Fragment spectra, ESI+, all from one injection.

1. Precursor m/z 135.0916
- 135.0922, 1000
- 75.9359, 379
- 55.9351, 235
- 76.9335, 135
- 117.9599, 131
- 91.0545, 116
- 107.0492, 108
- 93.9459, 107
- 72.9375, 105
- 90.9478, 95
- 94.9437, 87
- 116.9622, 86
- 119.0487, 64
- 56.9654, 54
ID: The ion is C8H11N2+. A better scan would help confirm this. RT 34 s.

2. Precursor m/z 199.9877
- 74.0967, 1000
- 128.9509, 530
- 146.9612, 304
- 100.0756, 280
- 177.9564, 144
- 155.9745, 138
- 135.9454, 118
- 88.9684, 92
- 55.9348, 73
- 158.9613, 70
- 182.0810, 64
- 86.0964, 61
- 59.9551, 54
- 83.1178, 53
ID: Reads as inorganic or metal-containing ion. RT 35 s.

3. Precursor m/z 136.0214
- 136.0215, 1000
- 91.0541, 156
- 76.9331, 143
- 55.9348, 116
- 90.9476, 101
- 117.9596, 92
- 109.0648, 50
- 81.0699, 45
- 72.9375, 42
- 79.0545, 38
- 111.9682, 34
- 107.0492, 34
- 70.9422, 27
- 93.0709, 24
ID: Reads as inorganic or metal-containing ion. RT 36 s.

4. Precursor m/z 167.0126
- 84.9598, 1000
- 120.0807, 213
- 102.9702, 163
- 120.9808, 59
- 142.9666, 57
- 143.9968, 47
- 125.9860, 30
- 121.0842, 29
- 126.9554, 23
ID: Probably not a sample metabolite as such: calcium adduct ion, CaC5H7N2O2+. RT 34 s.

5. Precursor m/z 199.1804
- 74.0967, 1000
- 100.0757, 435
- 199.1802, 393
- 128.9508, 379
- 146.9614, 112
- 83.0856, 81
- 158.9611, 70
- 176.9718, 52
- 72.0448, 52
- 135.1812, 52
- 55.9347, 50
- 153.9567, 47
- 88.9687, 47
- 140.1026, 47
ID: Likely formula C11H22N2O ([M+H]+, ion C11H23N2O+). Likely class: Organic carbonic acids and derivatives. A better scan would help confirm this. RT 38 s.
Fragment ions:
- 72.0448: C3H6NO+
- 74.0967: C4H12N+
- 83.0856: C6H11+
- 100.0757: C5H10NO+ (C6H13N lost)
- 199.1802: precursor
Chance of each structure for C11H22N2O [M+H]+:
- 3-cyclohexyl-1,1-diethylurea, CCN(CC)C(=O)NC1CCCCC1 0.16
- not listed 0.84

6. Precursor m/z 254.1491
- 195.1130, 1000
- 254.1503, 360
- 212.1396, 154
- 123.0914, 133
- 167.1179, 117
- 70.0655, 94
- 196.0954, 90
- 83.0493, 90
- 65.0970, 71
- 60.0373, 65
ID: Neutral losses: C2H2O to 212.1396. Formula candidates: C12H20N3O3+ 0.75. Top candidate: [M+H]+ of C12H19N3O3. Assuming C12H20N3O3+: main product ions: 212.1396 C10H18N3O2+, 195.1130 C10H15N2O2+, 167.1179 C9H15N2O+, 123.0914 C7H11N2+, 83.0493 C5H7O+, 70.0655 C4H8N+. RT 35 s.

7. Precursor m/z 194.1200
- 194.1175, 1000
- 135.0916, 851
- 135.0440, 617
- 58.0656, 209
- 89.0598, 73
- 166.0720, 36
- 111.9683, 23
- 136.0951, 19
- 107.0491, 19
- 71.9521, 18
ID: Likely formula C11H15NO2 ([M+H]+, ion C11H16NO2+). RT 33 s.

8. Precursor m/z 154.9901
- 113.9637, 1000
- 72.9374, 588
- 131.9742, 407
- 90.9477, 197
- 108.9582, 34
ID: Reads as inorganic or metal-containing ion. RT 35 s.

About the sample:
Sample origin: Rattus norvegicus
Mass spectrometer: Q Exactive
Preparation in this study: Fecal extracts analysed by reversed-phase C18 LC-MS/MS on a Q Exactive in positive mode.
Run details: material: feces; treatment: prebiotic diet; setting: chronic disruption of rhythms
Project: ONR Primary - Rat - fecal
Accession: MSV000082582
